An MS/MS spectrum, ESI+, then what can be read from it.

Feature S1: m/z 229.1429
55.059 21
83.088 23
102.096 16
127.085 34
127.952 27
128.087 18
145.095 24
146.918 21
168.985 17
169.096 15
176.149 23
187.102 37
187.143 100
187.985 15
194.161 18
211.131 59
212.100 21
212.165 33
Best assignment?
Losses from the precursor: H2O to 211.131. Observed at 9 s.

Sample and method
Organism: Homo sapiens
Run details: material: postmortem serum; clinical group: control (non-SIDS death); method: positive mode
Data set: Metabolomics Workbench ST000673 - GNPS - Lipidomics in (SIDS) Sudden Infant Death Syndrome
